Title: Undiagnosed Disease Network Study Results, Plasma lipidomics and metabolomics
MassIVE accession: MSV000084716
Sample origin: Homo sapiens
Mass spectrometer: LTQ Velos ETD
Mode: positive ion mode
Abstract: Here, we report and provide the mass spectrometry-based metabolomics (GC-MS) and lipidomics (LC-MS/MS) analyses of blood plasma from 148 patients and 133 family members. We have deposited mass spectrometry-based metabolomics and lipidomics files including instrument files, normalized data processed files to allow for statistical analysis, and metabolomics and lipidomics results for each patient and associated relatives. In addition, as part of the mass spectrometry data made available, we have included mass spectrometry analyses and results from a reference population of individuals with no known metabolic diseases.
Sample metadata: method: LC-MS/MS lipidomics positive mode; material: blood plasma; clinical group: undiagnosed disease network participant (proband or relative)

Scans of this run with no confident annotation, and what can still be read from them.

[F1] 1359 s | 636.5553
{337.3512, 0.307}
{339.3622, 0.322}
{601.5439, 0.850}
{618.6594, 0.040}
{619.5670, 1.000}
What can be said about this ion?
Best ion formula, uncertain: C39H74NO5+. Some main peaks are unassigned, so the spectrum may be mixed.

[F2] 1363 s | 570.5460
{93.0696, 0.024} "C7H9+"
{95.0853, 0.246} "C7H11+"
{96.0916, 0.035}
{97.1011, 0.062} "C7H13+"
{107.0855, 0.027} "C8H11+"
{109.1010, 0.164} "C8H13+"
{111.1173, 0.040} "C8H15+"
{121.1011, 0.119} "C9H13+"
{123.1168, 0.078} "C9H15+"
{125.1326, 0.020} "C9H17+"
{135.1168, 0.112} "C10H15+"
{137.1325, 0.044} "C10H17+"
{139.1119, 0.021} "C9H15O+"
{149.1325, 0.061} "C11H17+"
{158.1925, 0.022}
{163.1481, 0.022} "C12H19+"
{172.2079, 0.020}
{207.2108, 0.024} "C15H27+"
{225.2213, 0.138} "C15H29O+"
{254.2860, 0.072}
{272.2966, 0.155}
{570.5468, 1.000} "C35H72NO4+ precursor"
Identity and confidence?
Best ion formula, uncertain: C35H72NO4+. A better scan would help confirm this.

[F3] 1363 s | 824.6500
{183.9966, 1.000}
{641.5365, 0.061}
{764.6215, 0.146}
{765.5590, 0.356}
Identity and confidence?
Best ion formula, uncertain: C48H91NO7P+. Some main peaks are unassigned, so the spectrum may be mixed.

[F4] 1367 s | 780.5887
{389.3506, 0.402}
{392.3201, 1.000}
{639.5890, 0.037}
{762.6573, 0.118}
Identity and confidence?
Tentatively the lipid PE O-40:5 (C45H82NO7P, [M+H]+).

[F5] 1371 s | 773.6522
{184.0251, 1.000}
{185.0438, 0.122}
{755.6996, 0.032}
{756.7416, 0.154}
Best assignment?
Likely the lipid SM 39:1;O2 (C44H89N2O6P, [M+H]+). A better scan would help confirm this.

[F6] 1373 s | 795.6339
{146.9819, 0.127} "C2H5NaO4P+"
{184.0734, 0.031}
{262.2530, 0.044} "C18H32N+"
{612.5687, 1.000}
{736.5622, 0.455} "C41H80NNaO6P+ (loss of C3H9N)"
{795.6362, 0.035} "C44H89N2NaO6P+ precursor"
Annotation?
C44H89N2NaO6P+; most likely C44H89N2O6P as [M+Na]+. No structure assigned. Class: Sphingolipids.

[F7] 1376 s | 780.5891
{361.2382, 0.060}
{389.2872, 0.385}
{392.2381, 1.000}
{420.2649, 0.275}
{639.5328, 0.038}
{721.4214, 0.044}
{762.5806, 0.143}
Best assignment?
Best ion formula, uncertain: C45H83NO7P+. A better scan would help confirm this.

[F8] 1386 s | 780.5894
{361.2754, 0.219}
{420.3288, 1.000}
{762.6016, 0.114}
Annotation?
The ion is C45H83NO7P+.

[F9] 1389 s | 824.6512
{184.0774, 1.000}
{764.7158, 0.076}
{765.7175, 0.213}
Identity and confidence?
Best ion formula, uncertain: C48H91NO7P+.

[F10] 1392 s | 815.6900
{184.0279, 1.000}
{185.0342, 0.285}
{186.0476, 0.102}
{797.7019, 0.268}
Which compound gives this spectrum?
Tentatively the lipid SM 42:2;O2 (C47H93N2O6P, [M+H]+). What was isolated is the M+2 isotope of that ion.

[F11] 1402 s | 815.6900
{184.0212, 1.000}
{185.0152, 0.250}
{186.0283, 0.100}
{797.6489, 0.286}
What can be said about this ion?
Best ion formula, uncertain: C47H94N2O6P+. What was isolated is the M+2 isotope of that ion.

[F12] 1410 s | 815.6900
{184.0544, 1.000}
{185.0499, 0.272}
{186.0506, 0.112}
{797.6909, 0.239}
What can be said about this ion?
Best ion formula, uncertain: C47H94N2O6P+. What was isolated is the M+2 isotope of that ion.

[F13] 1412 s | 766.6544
{236.1737, 0.034}
{264.2099, 0.614}
{574.5482, 0.044}
{586.5320, 1.000} "C39H70O3+•"
{588.5188, 0.154} "C34H70NO6+"
{604.5389, 0.277}
Which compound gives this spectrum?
Likely the lipid HexCer 40:1;O2 (C46H89NO8, [M+H-H2O]+). A better scan would help confirm this.

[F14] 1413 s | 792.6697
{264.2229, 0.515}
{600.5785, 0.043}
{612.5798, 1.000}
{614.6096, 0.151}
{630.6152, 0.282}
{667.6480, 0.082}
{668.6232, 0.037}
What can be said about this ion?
Best ion formula, uncertain: C48H90NO7+. A better scan would help confirm this.

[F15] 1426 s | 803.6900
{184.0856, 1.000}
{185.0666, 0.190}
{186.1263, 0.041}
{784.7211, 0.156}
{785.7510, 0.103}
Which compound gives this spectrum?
Best ion formula, uncertain: C46H94N2O6P+. What was isolated is the M+2 isotope of that ion.

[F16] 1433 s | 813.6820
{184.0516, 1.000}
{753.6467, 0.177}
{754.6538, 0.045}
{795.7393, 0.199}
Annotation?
Likely the lipid SM 42:2;O2 (C47H93N2O6P, [M+H]+). A better scan would help confirm this.

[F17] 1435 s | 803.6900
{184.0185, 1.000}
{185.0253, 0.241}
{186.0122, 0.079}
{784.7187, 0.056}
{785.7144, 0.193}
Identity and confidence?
Best ion formula, uncertain: C46H94N2O6P+. What was isolated is the M+2 isotope of that ion.

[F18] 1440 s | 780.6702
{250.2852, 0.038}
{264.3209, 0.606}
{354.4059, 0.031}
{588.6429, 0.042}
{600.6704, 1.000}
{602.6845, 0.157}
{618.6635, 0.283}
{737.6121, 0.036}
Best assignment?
Best ion formula, uncertain: C47H90NO7+. A better scan would help confirm this.

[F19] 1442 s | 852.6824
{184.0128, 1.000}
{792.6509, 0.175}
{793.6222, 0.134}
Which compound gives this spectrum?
Best ion formula, uncertain: C50H95NO7P+. A better scan would help confirm this.

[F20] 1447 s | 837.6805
{146.9818, 0.103} "C2H5NaO4P+"
{654.6160, 1.000}
{778.6080, 0.465} "C44H86NNaO6P+ (loss of C3H9N)"
{837.6812, 0.045} "C47H95N2NaO6P+ precursor"
What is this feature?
Likely the lipid SM 42:1;O2 (C47H95N2O6P, [M+Na]+).

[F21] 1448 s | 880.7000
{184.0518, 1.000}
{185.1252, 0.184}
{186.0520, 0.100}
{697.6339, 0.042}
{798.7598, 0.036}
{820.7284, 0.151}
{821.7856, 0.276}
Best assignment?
Best ion formula, uncertain: C52H97NO7P+. What was isolated is the M+2 isotope of that ion.

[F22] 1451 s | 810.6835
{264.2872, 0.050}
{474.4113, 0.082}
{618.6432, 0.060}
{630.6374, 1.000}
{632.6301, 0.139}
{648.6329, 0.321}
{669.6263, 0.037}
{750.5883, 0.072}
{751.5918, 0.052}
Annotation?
The ion is C48H92NO8+. A better scan would help confirm this.
